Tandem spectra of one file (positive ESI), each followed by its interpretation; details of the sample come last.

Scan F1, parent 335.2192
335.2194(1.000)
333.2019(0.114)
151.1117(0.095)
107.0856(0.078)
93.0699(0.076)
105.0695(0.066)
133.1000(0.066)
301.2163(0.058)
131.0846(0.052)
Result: Likely formula C18H32O4 ([M+Na]+, ion C18H32NaO4+). RT = 637 s.
Assigned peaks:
- m/z 93.0699 C7H9+
- m/z 105.0695 C8H9+
- m/z 107.0856 C8H11+
- m/z 131.0846 C10H11+
- m/z 133.1000 C10H13+
- m/z 151.1117 C10H15O+
- m/z 335.2194 C18H32NaO4+ (precursor)

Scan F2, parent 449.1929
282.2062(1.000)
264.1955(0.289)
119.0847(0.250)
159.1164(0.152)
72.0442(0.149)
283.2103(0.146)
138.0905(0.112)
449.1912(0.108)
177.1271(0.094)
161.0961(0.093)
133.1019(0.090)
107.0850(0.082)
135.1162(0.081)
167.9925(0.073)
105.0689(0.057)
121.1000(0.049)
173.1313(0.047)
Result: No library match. No formula scored well. Small ions: 159.1164 C12H15+, 135.1162 C10H15+, 119.0847 C9H11+, 107.0850 C8H11+, 72.0442 C3H6NO+. RT = 675 s

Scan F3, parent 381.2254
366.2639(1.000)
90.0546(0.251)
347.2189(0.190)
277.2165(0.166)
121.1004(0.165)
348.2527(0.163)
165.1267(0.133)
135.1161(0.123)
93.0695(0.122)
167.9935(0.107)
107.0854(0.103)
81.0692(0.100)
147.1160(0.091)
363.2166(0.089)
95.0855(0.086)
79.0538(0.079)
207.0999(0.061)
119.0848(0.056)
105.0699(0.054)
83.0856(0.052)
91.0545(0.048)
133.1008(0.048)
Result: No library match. No formula scored well. Small ions: 165.1267 C11H17O+, 147.1160 C11H15+, 135.1161 C10H15+, 121.1004 C9H13+, 119.0848 C9H11+, 107.0854 C8H11+, 105.0699 C8H9+, 95.0855 C7H11+, 93.0695 C7H9+, 90.0546 C3H8NO2+, 83.0856 C6H11+, 81.0692 C6H9+, 79.0538 C6H7+. RT = 627 s

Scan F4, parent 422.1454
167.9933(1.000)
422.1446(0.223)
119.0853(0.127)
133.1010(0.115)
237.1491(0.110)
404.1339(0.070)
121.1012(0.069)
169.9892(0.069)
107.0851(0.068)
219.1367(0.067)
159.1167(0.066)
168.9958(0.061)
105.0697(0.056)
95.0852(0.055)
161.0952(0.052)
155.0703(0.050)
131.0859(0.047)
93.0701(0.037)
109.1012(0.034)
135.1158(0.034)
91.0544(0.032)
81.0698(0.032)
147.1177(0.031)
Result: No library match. No formula scored well. Small ions: 159.1167 C12H15+, 133.1010 C10H13+, 121.1012 C9H13+, 119.0853 C9H11+, 107.0851 C8H11+, 105.0697 C8H9+, 95.0852 C7H11+. RT = 620 s

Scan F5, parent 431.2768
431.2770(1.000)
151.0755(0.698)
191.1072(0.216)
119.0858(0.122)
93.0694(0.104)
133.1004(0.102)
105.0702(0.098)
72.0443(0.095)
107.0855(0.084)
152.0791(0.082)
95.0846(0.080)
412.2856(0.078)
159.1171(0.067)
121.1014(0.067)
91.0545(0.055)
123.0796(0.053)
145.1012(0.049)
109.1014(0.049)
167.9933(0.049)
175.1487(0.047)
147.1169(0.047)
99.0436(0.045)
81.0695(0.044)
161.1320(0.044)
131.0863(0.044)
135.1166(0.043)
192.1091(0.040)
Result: Ion formula probably C26H39O5+. RT = 668 s.
Assigned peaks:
- m/z 81.0695 C6H9+
- m/z 91.0545 C7H7+
- m/z 93.0694 C7H9+
- m/z 95.0846 C7H11+
- m/z 99.0436 C5H7O2+
- m/z 105.0702 C8H9+
- m/z 107.0855 C8H11+
- m/z 109.1014 C8H13+
- m/z 119.0858 C9H11+
- m/z 121.1014 C9H13+
- m/z 123.0796 C8H11O+
- m/z 133.1004 C10H13+
- m/z 135.1166 C10H15+
- m/z 145.1012 C11H13+
- m/z 147.1169 C11H15+
- m/z 151.0755 C9H11O2+
- m/z 159.1171 C12H15+
- m/z 161.1320 C12H17+
- m/z 431.2770 C26H39O5+ (precursor)

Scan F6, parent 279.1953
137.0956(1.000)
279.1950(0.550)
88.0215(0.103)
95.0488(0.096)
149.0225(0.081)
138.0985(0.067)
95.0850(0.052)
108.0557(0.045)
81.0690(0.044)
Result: Ion formula probably C17H27O3+. RT = 604 s.
Assigned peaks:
- m/z 81.0690 C6H9+
- m/z 95.0488 C6H7O+
- m/z 95.0850 C7H11+
- m/z 137.0956 C9H13O+
- m/z 279.1950 C17H27O3+ (precursor)

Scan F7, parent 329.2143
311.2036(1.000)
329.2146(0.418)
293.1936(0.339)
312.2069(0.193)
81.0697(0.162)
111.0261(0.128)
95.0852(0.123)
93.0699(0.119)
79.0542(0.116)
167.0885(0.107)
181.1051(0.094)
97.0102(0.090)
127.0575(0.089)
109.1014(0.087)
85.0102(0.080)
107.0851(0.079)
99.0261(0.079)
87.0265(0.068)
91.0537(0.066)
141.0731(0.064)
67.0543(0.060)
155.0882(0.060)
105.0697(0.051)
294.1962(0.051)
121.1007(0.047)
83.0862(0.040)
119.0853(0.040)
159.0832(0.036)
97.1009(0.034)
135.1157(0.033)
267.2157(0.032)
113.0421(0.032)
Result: Ion formula probably C18H33O3S+. RT = 609 s.
Assigned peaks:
- m/z 67.0543 C5H7+
- m/z 79.0542 C6H7+
- m/z 81.0697 C6H9+
- m/z 85.0102 C4H5S+
- m/z 87.0265 C4H7S+
- m/z 91.0537 C7H7+
- m/z 93.0699 C7H9+
- m/z 95.0852 C7H11+
- m/z 97.0102 C5H5S+
- m/z 99.0261 C5H7S+
- m/z 105.0697 C8H9+
- m/z 107.0851 C8H11+
- m/z 109.1014 C8H13+
- m/z 111.0261 C6H7S+
- m/z 121.1007 C9H13+
- m/z 127.0575 C7H11S+
- m/z 141.0731 C8H13S+
- m/z 155.0882 C9H15S+
- m/z 167.0885 C10H15S+
- m/z 181.1051 C11H17S+
- m/z 293.1936 C18H29OS+
- m/z 311.2036 C18H31O2S+
- m/z 329.2146 C18H33O3S+ (precursor)

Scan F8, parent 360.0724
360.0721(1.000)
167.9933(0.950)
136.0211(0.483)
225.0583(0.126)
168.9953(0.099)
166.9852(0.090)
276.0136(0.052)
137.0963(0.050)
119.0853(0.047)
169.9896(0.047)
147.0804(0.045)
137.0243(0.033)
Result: Likely formula C18H17NO3S2 ([M+H]+, ion C18H18NO3S2+). Likely class: Benzothiazoles. RT = 672 s.
Assigned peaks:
- m/z 119.0853 C9H11+
- m/z 136.0211 C7H6NS+
- m/z 137.0963 C9H13O+
- m/z 147.0804 C10H11O+
- m/z 167.9933 C7H6NS2+
- m/z 169.9896 C6H4NO3S+
- m/z 225.0583 C11H13O3S+
- m/z 276.0136 C13H10NO2S2+
- m/z 360.0721 C18H18NO3S2+ (precursor)

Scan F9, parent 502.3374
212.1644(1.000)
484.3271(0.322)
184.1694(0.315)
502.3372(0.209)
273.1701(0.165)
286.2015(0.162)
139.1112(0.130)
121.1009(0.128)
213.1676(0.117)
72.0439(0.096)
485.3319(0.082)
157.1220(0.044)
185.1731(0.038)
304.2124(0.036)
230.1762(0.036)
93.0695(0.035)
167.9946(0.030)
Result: Ion formula probably C26H48NO8+. RT = 644 s.
Assigned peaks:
- m/z 72.0439 C3H6NO+
- m/z 121.1009 C9H13+
- m/z 139.1112 C9H15O+
- m/z 157.1220 C9H17O2+
- m/z 184.1694 C11H22NO+
- m/z 212.1644 C12H22NO2+
- m/z 273.1701 C14H25O5+
- m/z 286.2015 C15H28NO4+
- m/z 484.3271 C26H46NO7+
- m/z 502.3372 C26H48NO8+ (precursor)

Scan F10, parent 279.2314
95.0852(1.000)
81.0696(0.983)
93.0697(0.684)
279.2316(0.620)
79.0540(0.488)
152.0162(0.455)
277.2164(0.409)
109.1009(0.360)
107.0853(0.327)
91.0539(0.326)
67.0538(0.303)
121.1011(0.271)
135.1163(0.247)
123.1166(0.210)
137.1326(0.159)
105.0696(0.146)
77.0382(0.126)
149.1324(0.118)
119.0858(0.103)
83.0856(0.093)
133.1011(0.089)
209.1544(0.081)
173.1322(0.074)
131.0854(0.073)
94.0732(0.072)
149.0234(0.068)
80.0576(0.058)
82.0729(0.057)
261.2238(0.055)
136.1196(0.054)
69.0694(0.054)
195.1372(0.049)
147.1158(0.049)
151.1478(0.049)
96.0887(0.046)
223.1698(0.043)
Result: Ion formula probably C18H31O2+. The call may need more than this one scan. RT = 670 s.
Assigned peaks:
- m/z 67.0538 C5H7+
- m/z 69.0694 C5H9+
- m/z 77.0382 C6H5+
- m/z 79.0540 C6H7+
- m/z 81.0696 C6H9+
- m/z 83.0856 C6H11+
- m/z 91.0539 C7H7+
- m/z 93.0697 C7H9+
- m/z 95.0852 C7H11+
- m/z 105.0696 C8H9+
- m/z 107.0853 C8H11+
- m/z 109.1009 C8H13+
- m/z 119.0858 C9H11+
- m/z 121.1011 C9H13+
- m/z 123.1166 C9H15+
- m/z 131.0854 C10H11+
- m/z 133.1011 C10H13+
- m/z 135.1163 C10H15+
- m/z 137.1326 C10H17+
- m/z 147.1158 C11H15+
- m/z 149.1324 C11H17+
- m/z 151.1478 C11H19+
- m/z 195.1372 C12H19O2+
- m/z 279.2316 C18H31O2+ (precursor)

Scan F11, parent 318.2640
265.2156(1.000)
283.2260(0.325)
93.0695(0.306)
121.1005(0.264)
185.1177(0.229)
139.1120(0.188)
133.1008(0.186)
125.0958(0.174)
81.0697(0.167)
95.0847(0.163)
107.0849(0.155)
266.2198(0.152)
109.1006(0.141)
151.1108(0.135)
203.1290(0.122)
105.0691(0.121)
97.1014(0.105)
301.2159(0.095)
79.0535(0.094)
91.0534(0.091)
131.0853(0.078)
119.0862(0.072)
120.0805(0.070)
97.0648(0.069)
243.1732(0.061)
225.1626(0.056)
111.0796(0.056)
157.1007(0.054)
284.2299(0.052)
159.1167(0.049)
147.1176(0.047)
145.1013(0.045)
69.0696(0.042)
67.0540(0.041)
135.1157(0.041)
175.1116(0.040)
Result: Ion formula probably C17H36NO4+. RT = 633 s.
Assigned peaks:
- m/z 67.0540 C5H7+
- m/z 69.0696 C5H9+
- m/z 79.0535 C6H7+
- m/z 81.0697 C6H9+
- m/z 91.0534 C7H7+
- m/z 93.0695 C7H9+
- m/z 95.0847 C7H11+
- m/z 97.0648 C6H9O+
- m/z 97.1014 C7H13+
- m/z 105.0691 C8H9+
- m/z 107.0849 C8H11+
- m/z 109.1006 C8H13+
- m/z 111.0796 C7H11O+
- m/z 119.0862 C9H11+
- m/z 120.0805 C8H10N+
- m/z 121.1005 C9H13+
- m/z 125.0958 C8H13O+
- m/z 131.0853 C10H11+
- m/z 133.1008 C10H13+
- m/z 135.1157 C10H15+
- m/z 139.1120 C9H15O+
- m/z 145.1013 C11H13+
- m/z 151.1108 C10H15O+
- m/z 157.1007 C12H13+
- m/z 159.1167 C12H15+
- m/z 265.2156 C17H29O2+
- m/z 283.2260 C17H31O3+

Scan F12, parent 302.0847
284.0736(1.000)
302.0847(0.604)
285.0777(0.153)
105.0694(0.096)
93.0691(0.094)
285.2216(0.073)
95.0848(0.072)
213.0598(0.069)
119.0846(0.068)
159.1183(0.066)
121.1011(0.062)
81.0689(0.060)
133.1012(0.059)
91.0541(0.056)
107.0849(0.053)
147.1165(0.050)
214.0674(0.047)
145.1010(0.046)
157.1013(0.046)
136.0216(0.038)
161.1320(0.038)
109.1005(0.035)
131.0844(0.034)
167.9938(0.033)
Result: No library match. Formula candidates: C16H16NO3S+ (77% of fragment height). The first would be C16H15NO3S as [M+H]+. Under C16H16NO3S+: main product ions: 284.0736 C16H14NO2S+, 214.0674 C13H12NS+, 157.1013 C12H13+, 145.1010 C11H13+, 133.1012 C10H13+, 119.0846 C9H11+, 107.0849 C8H11+, 105.0694 C8H9+, 95.0848 C7H11+, 93.0691 C7H9+, 91.0541 C7H7+, 81.0689 C6H9+. Precursor loses H2O to 284.0736. RT = 655 s

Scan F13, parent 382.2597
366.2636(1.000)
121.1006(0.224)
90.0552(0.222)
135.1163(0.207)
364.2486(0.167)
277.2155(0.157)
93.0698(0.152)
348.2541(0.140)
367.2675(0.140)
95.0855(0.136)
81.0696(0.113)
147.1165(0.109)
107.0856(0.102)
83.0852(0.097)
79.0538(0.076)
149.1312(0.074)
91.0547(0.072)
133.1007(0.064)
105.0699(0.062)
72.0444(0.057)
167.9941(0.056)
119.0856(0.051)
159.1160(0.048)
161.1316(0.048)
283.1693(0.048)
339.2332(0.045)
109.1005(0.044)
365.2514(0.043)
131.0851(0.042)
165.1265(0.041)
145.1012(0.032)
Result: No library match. Formula candidates: C21H36NO5+ (83% of fragment height). The first would be C21H35NO5 as [M+H]+. Under C21H36NO5+: peaks explained: 364.2486 C21H34NO4+, 283.1693 C19H23O2+, 277.2155 C18H29O2+, 165.1265 C11H17O+, 161.1316 C12H17+, 159.1160 C12H15+, 149.1312 C11H17+, 147.1165 C11H15+, 135.1163 C10H15+, 133.1007 C10H13+, 131.0851 C10H11+, 121.1006 C9H13+, 119.0856 C9H11+, 109.1005 C8H13+, 107.0856 C8H11+, 105.0699 C8H9+, 95.0855 C7H11+, 93.0698 C7H9+, 91.0547 C7H7+, 90.0552 C3H8NO2+, 83.0852 C6H11+, 81.0696 C6H9+, 79.0538 C6H7+, 72.0444 C3H6NO+. Precursor loses H2O to 364.2486. RT = 617 s

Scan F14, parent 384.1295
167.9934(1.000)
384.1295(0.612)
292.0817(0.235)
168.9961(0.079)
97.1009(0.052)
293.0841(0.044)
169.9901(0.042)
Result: Likely formula C18H25NO4S2 ([M+H]+, ion C18H26NO4S2+). Likely class: Benzothiazoles. RT = 608 s.
Assigned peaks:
- m/z 97.1009 C7H13+
- m/z 167.9934 C7H6NS2+
- m/z 169.9901 C6H4NO3S+
- m/z 292.0817 C15H18NOS2+
- m/z 384.1295 C18H26NO4S2+ (precursor)
Chance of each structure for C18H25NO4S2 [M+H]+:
- O=C(CCCCCCCSc1nc2ccccc2s1)OCC(O)CO (in silico) (0.17)
- something else (0.83)

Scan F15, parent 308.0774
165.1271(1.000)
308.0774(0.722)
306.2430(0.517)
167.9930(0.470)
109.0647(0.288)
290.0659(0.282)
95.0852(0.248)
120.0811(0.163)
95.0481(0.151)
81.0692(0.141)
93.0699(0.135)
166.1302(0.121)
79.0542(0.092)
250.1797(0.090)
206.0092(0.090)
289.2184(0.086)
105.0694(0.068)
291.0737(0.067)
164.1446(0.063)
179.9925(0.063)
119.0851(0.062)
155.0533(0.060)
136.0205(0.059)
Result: Ion formula probably C15H18NO2S2+. Likely class: Benzothiazoles. RT = 640 s.
Assigned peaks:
- m/z 79.0542 C6H7+
- m/z 81.0692 C6H9+
- m/z 93.0699 C7H9+
- m/z 95.0481 C6H7O+
- m/z 95.0852 C7H11+
- m/z 105.0694 C8H9+
- m/z 109.0647 C7H9O+
- m/z 119.0851 C9H11+
- m/z 120.0811 C8H10N+
- m/z 136.0205 C7H6NS+
- m/z 167.9930 C7H6NS2+
- m/z 179.9925 C8H6NS2+
- m/z 206.0092 C10H8NS2+
- m/z 290.0659 C15H16NOS2+
- m/z 308.0774 C15H18NO2S2+ (precursor)

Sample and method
Organism: Burkholderia cenocepacia
Mass spectrometer: impact II
Medium: M9 minimal medium
Extract: C18 SPE
Method: positive mode, impact II
Strain: J2315
Project: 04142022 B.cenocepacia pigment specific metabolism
